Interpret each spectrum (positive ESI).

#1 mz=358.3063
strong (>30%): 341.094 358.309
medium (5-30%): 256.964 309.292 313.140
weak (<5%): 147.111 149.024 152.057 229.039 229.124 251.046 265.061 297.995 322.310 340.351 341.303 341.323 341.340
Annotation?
Tentative composition C22H41NNaO+. This ion alone may not settle the call. Retention 3.9 min.

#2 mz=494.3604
strong (>30%): 494.358 [precursor]
medium (5-30%): 322.347 [C22H44N+] 340.357 [C22H46NO+] 476.349 [C25H51NO5P+ loss of H2O]
weak (<5%): 102.128 [C6H16N+] 103.087 103.131 155.008 277.216 420.325 [C22H47NO4P+ loss of C3H6O2] 435.172 451.308 476.227 477.329 477.480
Which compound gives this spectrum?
Likely the lipid LPE O-20:1 (C25H52NO6P, [M+H]+). Estimated probability 0.89. Retention 3.9 min.

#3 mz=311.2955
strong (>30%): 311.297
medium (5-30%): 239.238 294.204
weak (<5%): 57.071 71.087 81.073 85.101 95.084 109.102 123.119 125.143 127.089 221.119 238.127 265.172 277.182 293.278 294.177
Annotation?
Tentative composition C20H39O2+. This scan alone may not settle the call. Retention 4.0 min.

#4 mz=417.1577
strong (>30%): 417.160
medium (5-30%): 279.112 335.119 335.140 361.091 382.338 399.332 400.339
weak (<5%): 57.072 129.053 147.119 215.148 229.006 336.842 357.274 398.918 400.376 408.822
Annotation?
Tentative composition C19H31O6P2+. The call may need more than this one scan. Retention 4.0 min.

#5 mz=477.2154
strong (>30%): 229.002 [C5H11O6P2+] 435.169 [C19H33O7P2+ loss of C3H6] 477.216 [precursor]
medium (5-30%): 117.010 165.030 183.041 379.111 417.157 [C19H31O6P2+ loss of C3H8O]
weak (<5%): 147.017 159.022 361.105 416.973 460.283
Which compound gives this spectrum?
Tentative composition C22H39O7P2+. Estimated probability 0.74. Retention 4.0 min.

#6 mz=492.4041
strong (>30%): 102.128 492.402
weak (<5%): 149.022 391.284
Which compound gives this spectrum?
Tentative composition C30H54NO4+. Estimated probability 0.81. Retention 4.0 min.

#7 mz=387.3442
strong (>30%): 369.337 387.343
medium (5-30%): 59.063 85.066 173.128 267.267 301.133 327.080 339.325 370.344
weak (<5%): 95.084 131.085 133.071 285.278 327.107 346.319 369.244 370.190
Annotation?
Ranked ion formulas (unconfirmed): C23H47O4+ 0.89. If right, neutral C23H46O4, [M+H]+. Assuming C23H47O4+: peaks explained: 369.337 C23H45O3+, 339.325 C22H43O2+, 267.267 C18H35O+, 85.066 C5H9O+. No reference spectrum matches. Retention 4.1 min.

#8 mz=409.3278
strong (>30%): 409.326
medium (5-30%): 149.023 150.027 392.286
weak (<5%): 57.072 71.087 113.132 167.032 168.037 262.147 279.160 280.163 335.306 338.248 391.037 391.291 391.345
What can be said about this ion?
The ion is C23H46NaO4+. This ion alone may not settle the call. Retention 4.1 min.

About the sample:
Organism: Mus musculus
This injection: time: 24 weeks of age; treatment: high-fat diet; strain: C57BL/6; material: sciatic nerve
Title: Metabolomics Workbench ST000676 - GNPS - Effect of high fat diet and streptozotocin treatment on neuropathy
